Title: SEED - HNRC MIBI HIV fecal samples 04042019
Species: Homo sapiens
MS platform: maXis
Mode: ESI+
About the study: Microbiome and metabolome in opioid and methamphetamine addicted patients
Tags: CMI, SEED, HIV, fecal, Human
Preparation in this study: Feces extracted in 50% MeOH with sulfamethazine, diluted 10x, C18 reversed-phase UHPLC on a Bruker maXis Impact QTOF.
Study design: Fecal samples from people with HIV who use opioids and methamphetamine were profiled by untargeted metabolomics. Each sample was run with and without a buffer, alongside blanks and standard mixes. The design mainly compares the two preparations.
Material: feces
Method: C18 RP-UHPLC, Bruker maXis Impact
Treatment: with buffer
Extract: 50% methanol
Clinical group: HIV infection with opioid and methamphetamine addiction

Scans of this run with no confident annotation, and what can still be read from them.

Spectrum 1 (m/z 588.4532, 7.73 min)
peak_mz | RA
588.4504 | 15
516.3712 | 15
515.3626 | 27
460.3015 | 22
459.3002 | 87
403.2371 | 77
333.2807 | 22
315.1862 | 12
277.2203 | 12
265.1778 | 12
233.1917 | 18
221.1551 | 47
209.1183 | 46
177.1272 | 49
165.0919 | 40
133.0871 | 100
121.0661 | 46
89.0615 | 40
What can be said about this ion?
Composition C32H62NO8+; not identified further.

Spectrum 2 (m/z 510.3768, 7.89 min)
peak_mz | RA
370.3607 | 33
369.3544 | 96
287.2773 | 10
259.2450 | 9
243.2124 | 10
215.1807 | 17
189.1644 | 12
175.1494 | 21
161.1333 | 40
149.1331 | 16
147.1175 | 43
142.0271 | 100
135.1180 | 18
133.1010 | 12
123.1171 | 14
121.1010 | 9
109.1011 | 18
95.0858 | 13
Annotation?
Precursor loses C2H8NO4P to 369.3544. Small ions: 161.1333 C12H17+, 149.1331 C11H17+, 147.1175 C11H15+, 133.1010 C10H13+, 123.1171 C9H15+, 121.1010 C9H13+, 109.1011 C8H13+, 95.0858 C7H11+.

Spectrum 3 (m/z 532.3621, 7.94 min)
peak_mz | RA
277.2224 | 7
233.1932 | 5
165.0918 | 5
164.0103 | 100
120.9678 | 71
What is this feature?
Tentative formulas, best first: C24H55NO9P+, score 0.37.
